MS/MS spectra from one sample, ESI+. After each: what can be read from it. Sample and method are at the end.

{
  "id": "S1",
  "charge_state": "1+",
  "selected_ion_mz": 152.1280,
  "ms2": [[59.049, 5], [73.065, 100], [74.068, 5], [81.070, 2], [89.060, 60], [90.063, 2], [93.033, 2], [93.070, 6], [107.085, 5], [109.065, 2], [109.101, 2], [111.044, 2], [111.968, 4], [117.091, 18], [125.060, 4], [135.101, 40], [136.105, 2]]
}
[M+NH4]+ of C6H14O3; best candidate, uncertain: 2-(2-Ethoxyethoxy)ethanol, CCOCCOCCO. Class: Organooxygen compounds. Eluted at 7.0 min.
Fragment ions: 135.101: C6H15O3+; 117.091: C6H13O2+; 89.060: C4H9O2+; 73.065: C4H9O+; 59.049: C3H7O+
Ranked candidates for C6H14O3 [M+NH4]+: 2-(2-Ethoxyethoxy)ethanol, CCOCCOCCO 0.54; not listed 0.46

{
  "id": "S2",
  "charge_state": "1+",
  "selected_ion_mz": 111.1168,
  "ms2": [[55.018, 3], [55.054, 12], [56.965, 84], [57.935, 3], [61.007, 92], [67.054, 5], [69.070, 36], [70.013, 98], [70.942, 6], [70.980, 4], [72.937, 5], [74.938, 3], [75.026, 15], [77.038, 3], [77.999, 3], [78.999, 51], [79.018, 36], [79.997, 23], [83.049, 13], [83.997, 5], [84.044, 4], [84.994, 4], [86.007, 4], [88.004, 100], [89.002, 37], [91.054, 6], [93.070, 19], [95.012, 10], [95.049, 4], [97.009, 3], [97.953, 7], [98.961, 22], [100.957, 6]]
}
Ion formula C8H15+; adduct and structure open. A better scan would help confirm this. Some main peaks are unassigned, so the spectrum may be mixed. Eluted at 6.9 min.

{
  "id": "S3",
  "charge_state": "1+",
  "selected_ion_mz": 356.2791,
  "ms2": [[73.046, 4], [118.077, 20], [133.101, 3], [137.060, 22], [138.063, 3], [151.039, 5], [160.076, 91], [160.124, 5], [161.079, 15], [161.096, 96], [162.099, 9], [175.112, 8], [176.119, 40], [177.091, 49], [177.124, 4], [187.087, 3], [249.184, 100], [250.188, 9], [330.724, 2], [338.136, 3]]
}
Tentative composition C20H38NO4+. Eluted at 6.9 min.
Fragment ions: 177.091: C11H13O2+; 176.119: C12H16O+•; 175.112: C12H15O+; 161.096: C11H13O+; 160.076: C10H10NO+; 151.039: C8H7O3+; 137.060: C8H9O2+; 118.077: C9H10+•

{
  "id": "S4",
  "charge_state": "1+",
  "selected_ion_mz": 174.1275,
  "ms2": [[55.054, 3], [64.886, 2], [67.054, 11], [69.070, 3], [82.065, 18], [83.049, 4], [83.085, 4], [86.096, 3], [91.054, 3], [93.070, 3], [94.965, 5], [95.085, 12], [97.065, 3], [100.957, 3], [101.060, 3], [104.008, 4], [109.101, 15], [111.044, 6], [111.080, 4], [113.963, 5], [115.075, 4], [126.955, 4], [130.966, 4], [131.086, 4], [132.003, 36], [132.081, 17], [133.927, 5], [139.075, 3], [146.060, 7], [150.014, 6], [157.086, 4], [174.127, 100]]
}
Tentative composition C12H16N+. A better scan would help confirm this. Eluted at 6.9 min.

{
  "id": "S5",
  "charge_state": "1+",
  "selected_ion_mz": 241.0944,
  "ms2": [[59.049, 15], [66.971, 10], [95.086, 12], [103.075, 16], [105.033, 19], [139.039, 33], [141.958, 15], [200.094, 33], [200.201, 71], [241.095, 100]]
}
Small ions: 95.086 C7H11+, 59.049 C3H7O+. Eluted at 7.0 min.

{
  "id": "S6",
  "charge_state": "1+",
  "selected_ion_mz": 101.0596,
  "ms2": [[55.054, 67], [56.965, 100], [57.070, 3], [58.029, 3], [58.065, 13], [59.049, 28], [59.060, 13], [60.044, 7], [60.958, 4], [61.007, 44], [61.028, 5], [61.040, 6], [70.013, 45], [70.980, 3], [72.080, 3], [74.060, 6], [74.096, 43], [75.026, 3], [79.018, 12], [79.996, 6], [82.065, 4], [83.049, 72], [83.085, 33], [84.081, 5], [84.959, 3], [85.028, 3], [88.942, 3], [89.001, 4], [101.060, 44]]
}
Likely formula C5H8O2 ([M+H]+, ion C5H9O2+). Eluted at 7.0 min.

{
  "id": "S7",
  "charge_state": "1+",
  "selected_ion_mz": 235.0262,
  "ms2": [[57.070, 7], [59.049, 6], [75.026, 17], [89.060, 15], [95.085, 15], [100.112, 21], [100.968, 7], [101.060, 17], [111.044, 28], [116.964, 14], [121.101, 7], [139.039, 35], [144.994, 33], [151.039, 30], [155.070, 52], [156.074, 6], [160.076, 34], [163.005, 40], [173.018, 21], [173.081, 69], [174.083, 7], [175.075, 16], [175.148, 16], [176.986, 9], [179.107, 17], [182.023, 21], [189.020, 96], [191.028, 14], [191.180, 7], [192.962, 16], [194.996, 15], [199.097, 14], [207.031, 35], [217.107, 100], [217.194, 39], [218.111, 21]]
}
Precursor loses CO to 207.031, CH2O2 to 189.020, SO3 to 155.070. Small ions: 155.070 C8H11O3+, 139.039 C7H7O3+, 111.044 C6H7O2+, 101.060 C5H9O2+, 95.085 C7H11+, 89.060 C4H9O2+, 59.049 C3H7O+, 57.070 C4H9+. Commonly read as 89.060 (polyethylene glycol unit), though other structures fit. Eluted at 6.9 min.

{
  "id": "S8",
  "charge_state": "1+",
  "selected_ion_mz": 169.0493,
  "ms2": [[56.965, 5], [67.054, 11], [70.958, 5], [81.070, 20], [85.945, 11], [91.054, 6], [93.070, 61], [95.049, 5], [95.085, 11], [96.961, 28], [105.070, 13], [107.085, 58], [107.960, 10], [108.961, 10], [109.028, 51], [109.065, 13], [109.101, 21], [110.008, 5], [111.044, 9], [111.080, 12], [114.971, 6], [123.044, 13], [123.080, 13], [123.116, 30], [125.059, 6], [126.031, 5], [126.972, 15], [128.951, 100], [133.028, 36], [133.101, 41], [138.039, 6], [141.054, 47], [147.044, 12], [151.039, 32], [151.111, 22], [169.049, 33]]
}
Likely formula C8H8O4 ([M+H]+, ion C8H9O4+). Some main peaks are unassigned, so the spectrum may be mixed. Eluted at 7.0 min.

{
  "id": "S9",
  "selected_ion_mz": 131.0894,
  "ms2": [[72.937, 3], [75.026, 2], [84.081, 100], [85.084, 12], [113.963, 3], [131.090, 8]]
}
Likely formula C6H11NO2 ([M+H]+, ion C6H12NO2+). The selected precursor is its M+1 isotope peak. Eluted at 6.9 min.

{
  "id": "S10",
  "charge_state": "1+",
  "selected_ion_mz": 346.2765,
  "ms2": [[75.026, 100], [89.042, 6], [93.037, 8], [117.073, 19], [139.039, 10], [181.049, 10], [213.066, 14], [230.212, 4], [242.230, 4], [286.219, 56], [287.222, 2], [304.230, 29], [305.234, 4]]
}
Ranked ion formulas (unconfirmed): C19H40NO2S+, score 0.16. Precursor loses C3H6 to 304.230. Eluted at 7.0 min.

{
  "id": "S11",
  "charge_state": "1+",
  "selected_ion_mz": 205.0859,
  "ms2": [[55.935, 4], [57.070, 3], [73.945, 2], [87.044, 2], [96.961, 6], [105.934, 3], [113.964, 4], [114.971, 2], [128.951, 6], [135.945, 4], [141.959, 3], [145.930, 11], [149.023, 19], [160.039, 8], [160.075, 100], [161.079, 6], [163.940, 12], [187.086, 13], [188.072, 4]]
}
Ion formula C12H13O3+; adduct and structure open. A better scan would help confirm this. Some main peaks are unassigned, so the spectrum may be mixed. Eluted at 7.0 min.

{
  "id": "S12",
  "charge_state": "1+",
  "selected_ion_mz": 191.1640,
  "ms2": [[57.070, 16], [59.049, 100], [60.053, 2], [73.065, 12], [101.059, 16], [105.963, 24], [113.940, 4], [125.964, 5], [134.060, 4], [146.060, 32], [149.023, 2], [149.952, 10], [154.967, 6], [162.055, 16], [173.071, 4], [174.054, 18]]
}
Likely formula C10H22O3 ([M+H]+, ion C10H23O3+). Class: Organooxygen compounds. Eluted at 6.9 min.
Fragment ions: 101.059: C5H9O2+; 73.065: C4H9O+; 59.049: C3H7O+; 57.070: C4H9+
Ranked candidates for C10H22O3 [M+H]+: 1-(1-butoxypropan-2-yloxy)propan-2-ol, CCCCOCC(C)OCC(C)O 0.18; 2-(2-butoxypropoxy)propan-1-ol, CCCCOC(C)COC(C)CO 0.05; not listed 0.77

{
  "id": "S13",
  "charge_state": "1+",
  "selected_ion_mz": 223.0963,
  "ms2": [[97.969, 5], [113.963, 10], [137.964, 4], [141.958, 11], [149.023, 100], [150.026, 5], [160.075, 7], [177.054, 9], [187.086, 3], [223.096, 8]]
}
[M+H]+ of C12H14O4; best candidate, uncertain: Diethyl phthalate, CCOC(=O)c1ccccc1C(=O)OCC. Eluted at 6.9 min.
Fragment ions: 223.096: C12H15O4+ (precursor); 177.054: C10H9O3+; 149.023: C8H5O3+
Ranked candidates for C12H14O4 [M+H]+: Diethyl phthalate, CCOC(=O)c1ccccc1C(=O)OCC 0.63; not listed 0.37

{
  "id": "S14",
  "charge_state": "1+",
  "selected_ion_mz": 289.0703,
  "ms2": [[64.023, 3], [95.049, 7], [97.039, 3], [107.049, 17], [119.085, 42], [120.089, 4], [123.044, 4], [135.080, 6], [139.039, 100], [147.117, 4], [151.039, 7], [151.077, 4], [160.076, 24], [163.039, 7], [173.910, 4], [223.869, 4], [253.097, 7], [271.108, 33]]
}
Likely formula C15H12O6 ([M+H]+, ion C15H13O6+). Eluted at 6.9 min.
Fragment ions: 163.039: C9H7O3+; 151.039: C8H7O3+; 139.039: C7H7O3+; 123.044: C7H7O2+; 107.049: C7H7O+; 95.049: C6H7O+
Ranked candidates: O=C1C=CC(C2Oc3cc(O)cc(O)c3CC2O)=CC1=O as [M+H]+ 0.08; Epigallocatechin, Oc1cc(O)c2c(c1)OC(c1cc(O)c(O)c(O)c1)C(O)C2 as [M+H-H2O]+ 0.08; 4-(5,7-dihydroxy-2H-chromen-3-yl)benzene-1,2,3-triol, Oc1cc(O)c2c(c1)OCC(c1ccc(O)c(O)c1O)=C2 as [M+H]+ 0.04; not listed 0.80

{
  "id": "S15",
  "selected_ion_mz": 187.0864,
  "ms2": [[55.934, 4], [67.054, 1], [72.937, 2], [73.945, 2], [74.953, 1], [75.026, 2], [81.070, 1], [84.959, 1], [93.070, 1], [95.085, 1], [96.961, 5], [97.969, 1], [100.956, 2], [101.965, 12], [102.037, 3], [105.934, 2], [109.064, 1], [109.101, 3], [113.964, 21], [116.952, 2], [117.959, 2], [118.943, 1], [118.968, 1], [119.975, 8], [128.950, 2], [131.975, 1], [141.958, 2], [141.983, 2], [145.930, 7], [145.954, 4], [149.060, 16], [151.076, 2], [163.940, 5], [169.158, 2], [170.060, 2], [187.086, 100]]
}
Ion formula C11H11N2O+; adduct and structure open. Another ion of the same compound would help confirm this. Eluted at 6.9 min.

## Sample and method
Organisms in the study include: Aspergillaceae sp., Meruliaceae sp.
Acquired on: Q Exactive Plus
Sample metadata: material: unwetted wood shavings; extract: 50/50 methanol/water
Dataset: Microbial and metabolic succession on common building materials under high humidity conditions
Keywords: metabolomics, built environment, wood
